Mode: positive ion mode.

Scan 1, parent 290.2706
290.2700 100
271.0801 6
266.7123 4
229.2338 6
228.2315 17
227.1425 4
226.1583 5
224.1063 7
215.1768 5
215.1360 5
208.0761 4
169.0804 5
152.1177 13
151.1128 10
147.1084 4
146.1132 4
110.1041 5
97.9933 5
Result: Ion formula probably C16H36NO3+. A better scan would help confirm this. It comes off at 4.2 min.

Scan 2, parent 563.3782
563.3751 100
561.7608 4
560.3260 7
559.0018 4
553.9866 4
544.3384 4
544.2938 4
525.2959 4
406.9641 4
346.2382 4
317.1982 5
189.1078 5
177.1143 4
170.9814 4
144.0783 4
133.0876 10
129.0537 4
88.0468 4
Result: Ion formula C27H56NaO10+; adduct and structure open. Another ion of the same compound would help confirm this. It comes off at 4.7 min.

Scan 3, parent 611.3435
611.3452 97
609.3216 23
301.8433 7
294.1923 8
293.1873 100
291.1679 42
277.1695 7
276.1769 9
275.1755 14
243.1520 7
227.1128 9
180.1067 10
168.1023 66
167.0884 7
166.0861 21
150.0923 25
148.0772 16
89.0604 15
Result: Ion C33H47N4O7+, likely [M+H]+ of C33H46N4O7; structure open. Confidence 0.78. It comes off at 4.2 min.
Fragment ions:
m/z 611.3452 C33H47N4O7+ (precursor)
m/z 293.1873 C19H23N3+•
m/z 277.1695 C19H21N2+
m/z 275.1755 C16H23N2O2+
m/z 168.1023 C9H14NO2+
m/z 166.0861 C9H12NO2+

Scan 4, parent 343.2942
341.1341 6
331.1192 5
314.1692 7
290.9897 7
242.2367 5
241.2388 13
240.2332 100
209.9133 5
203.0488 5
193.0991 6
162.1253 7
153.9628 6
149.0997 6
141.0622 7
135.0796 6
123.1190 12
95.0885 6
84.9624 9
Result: Ion formula probably C19H39N2O3+. Confidence 0.90. It comes off at 4.6 min.
Fragment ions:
m/z 240.2332 C15H30NO+
m/z 135.0796 C9H11O+

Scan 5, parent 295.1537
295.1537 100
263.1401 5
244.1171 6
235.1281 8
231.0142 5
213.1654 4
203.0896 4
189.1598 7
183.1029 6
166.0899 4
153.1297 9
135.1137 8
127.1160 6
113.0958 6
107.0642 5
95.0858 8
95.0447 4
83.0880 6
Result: Ion formula probably C16H23O5+. A better scan would help confirm this. It comes off at 4.3 min.

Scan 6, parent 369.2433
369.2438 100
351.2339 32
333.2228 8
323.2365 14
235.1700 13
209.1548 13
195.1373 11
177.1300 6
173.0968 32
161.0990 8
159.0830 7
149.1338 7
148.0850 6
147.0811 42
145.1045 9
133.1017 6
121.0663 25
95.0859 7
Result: Ion formula C24H33O3+; adduct and structure open. A better scan would help confirm this. It comes off at 4.7 min.

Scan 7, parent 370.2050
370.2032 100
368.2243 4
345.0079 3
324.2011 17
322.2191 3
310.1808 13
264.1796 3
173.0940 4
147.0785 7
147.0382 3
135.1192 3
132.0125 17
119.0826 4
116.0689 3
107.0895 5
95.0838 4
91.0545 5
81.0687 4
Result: Ion formula probably C19H32NO4S+. A better scan would help confirm this. It comes off at 4.7 min.

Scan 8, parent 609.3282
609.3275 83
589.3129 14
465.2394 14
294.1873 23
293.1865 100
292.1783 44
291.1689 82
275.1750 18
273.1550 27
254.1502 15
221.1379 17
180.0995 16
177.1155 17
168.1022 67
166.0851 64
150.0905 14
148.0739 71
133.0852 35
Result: Ion C33H45N4O7+, likely [M+H]+ of C33H44N4O7; structure open. A better scan would help confirm this. Confidence 0.81. It comes off at 4.2 min.
Chance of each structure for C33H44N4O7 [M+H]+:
CCC1=C(C)C(Cc2[nH]c(Cc3[nH]c(CC4NC(=O)C(C)=C4CCO)c(C)c3CCC(=O)O)c(CCC(=O)O)c2C)NC1=O (25%)
CC=C1C(=O)NC(Cc2[nH]c(Cc3[nH]c(=CC4NC(=O)C(C)C4CC)c(=CO)c3CCC(=O)O)c(CCC(=O)O)c2C)C1C (3%)
CCC1C(=O)NC(Cc2[nH]c(Cc3[nH]c(C=C4NC(=O)C(C)C4CC)c(C)c3CCC(=O)O)c(CCC(=O)O)c2C)C1=CO (3%)
other (69%)
Fragment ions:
m/z 609.3275 C33H45N4O7+ (precursor)
m/z 293.1865 C16H25N2O3+
m/z 292.1783 C16H24N2O3+•
m/z 291.1689 C16H23N2O3+
m/z 275.1750 C16H23N2O2+
m/z 273.1550 C11H21N4O4+
m/z 254.1502 C12H20N3O3+
m/z 177.1155 C11H15NO+•
m/z 168.1022 C9H14NO2+
m/z 166.0851 C9H12NO2+
m/z 150.0905 C9H12NO+
m/z 148.0739 C7H8N4+•

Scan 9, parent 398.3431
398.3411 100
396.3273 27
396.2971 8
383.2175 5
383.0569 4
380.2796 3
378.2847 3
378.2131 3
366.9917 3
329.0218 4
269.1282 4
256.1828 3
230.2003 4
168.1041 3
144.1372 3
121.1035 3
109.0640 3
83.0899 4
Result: Ion formula C27H44NO+; adduct and structure open. A better scan would help confirm this. It comes off at 4.3 min.

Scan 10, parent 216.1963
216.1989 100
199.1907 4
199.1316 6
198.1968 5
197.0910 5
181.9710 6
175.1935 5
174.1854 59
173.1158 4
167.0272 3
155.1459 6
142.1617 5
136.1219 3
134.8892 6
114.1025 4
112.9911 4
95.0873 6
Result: Precursor loses C2H2O to 174.1854. Small ions: 174.1854 C10H24NO+. It comes off at 4.5 min.

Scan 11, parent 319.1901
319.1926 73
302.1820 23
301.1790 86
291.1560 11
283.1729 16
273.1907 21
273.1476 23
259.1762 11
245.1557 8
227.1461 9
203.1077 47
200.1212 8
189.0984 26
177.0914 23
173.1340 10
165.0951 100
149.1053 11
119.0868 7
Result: Precursor loses H2O to 301.1790, C2H6O to 273.1476. It comes off at 4.6 min.

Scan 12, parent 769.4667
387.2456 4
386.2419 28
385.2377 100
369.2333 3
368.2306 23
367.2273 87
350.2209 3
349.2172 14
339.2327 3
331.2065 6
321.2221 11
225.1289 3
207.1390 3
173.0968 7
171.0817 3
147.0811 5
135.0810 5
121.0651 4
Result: Ion formula probably C48H65O8+. Confidence 0.82. It comes off at 4.6 min.
Fragment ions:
m/z 385.2377 C24H33O4+
m/z 367.2273 C24H31O3+
m/z 349.2172 C24H29O2+
m/z 331.2065 C24H27O+
m/z 321.2221 C23H29O+
m/z 173.0968 C12H13O+
m/z 147.0811 C10H11O+
m/z 135.0810 C9H11O+

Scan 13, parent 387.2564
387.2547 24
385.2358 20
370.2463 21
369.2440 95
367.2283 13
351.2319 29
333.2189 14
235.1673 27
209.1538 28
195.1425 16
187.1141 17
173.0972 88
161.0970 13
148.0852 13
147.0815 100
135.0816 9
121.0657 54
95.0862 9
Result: Precursor loses H2O to 369.2440. Small ions: 95.0862 C7H11+. It comes off at 4.7 min.

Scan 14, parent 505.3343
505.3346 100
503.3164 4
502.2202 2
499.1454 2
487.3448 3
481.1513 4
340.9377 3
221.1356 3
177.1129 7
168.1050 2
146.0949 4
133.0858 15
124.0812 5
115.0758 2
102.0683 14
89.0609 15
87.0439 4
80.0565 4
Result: Ion formula probably C29H46NO6+. The selected precursor is its M+1 isotope peak. It comes off at 4.4 min.

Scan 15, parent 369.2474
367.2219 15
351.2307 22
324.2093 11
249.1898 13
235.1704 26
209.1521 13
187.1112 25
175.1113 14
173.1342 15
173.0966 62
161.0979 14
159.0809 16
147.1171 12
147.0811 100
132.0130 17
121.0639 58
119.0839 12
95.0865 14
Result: Small ions: 147.1171 C11H15+. It comes off at 4.7 min.

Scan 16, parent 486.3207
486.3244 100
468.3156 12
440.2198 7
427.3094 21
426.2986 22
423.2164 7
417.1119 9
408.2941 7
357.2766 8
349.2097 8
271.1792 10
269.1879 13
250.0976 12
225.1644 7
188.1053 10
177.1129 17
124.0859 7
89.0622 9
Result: Precursor loses C2H4O2 to 426.2986, C5H7NO3 to 357.2766. Small ions: 124.0859 C6H10N3+. It comes off at 4.3 min.

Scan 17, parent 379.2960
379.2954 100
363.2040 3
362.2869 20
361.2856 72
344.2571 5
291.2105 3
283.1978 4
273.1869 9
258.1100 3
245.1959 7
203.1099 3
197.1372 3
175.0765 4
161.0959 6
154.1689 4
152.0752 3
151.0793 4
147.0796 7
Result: Ion formula probably C22H39N2O3+. A better scan would help confirm this. Confidence 0.81. It comes off at 4.4 min.
Fragment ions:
m/z 379.2954 C22H39N2O3+ (precursor)
m/z 361.2856 C22H37N2O2+ (loss of H2O)
m/z 344.2571 C22H34NO2+ (loss of H2O + NH3)
m/z 161.0959 C11H13O+
m/z 147.0796 C10H11O+

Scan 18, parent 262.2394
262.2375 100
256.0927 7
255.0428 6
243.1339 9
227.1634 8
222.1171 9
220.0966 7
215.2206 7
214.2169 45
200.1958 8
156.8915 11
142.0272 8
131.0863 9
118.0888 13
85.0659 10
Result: Ion formula C14H32NO3+; adduct and structure open. A better scan would help confirm this. It comes off at 4.2 min.

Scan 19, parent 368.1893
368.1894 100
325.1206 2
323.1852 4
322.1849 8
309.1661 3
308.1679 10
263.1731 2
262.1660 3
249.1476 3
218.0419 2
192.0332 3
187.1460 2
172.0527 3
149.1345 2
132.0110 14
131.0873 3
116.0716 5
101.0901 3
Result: Ion formula C19H30NO4S+; adduct and structure open. A better scan would help confirm this. It comes off at 4.4 min.

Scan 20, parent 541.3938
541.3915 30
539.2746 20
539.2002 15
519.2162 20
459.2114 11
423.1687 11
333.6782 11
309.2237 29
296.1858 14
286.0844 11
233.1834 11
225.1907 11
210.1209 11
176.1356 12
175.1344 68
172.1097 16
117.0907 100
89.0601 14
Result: [M+H]+ of C27H56O10; a weak lead is PPG (9), CC(O)COC(C)COC(C)COC(C)COC(C)COC(C)COC(C)COC(C)COC(C)CO or something close to it. It comes off at 4.7 min.

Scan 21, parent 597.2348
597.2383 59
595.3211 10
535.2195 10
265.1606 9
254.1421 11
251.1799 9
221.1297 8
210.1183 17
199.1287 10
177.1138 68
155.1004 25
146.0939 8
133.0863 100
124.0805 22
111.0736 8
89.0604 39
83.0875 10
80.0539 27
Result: [M+Na]+ of C33H35FN2O6, probably para-Hydroxyatorvastatin, CC(C)c1c(C(=O)Nc2ccc(O)cc2)c(-c2ccccc2)c(-c2ccc(F)cc2)n1CCC(O)CC(O)CC(=O)O. Likely class: Pyrroles. Another ion of the same compound would help confirm this. Confidence 0.78. It comes off at 4.5 min.
Fragment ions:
m/z 597.2383 C33H35FN2NaO6+ (precursor)
m/z 265.1606 C16H22FO2+
m/z 146.0939 C8H13NNa+

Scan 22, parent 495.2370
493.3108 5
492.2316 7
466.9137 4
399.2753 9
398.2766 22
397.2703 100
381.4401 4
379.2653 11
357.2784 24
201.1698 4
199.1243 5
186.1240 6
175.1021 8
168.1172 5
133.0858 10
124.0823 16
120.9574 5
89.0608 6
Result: Ion formula probably C24H40NaO7S+. Confidence 0.58. It comes off at 4.3 min.
Fragment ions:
m/z 397.2703 C24H38NaO3+ (loss of H2O4S)

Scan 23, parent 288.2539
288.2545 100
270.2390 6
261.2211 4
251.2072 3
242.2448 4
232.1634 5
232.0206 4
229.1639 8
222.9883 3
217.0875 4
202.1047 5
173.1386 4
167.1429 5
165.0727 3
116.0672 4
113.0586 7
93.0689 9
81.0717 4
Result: Ion formula probably C16H34NO3+. It comes off at 4.7 min.

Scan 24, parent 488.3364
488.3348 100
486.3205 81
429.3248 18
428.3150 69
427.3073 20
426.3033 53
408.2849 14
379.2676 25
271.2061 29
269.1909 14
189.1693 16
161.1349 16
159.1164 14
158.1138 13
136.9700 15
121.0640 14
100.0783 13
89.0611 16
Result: Ion formula probably C29H46NO5+. It comes off at 4.4 min.

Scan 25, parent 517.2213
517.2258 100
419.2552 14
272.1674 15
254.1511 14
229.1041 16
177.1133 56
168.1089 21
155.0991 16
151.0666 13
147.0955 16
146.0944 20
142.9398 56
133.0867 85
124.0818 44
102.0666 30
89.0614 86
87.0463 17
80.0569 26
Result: Ion formula probably C26H38NaO7S+. Another ion of the same compound would help confirm this. It comes off at 4.3 min.

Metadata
Organism or sample type: Homo sapiens
MS platform: maXis impact HD
Run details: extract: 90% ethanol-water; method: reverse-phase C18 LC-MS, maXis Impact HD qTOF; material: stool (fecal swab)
Dataset: American Gut Phase 1 - Metabolomics
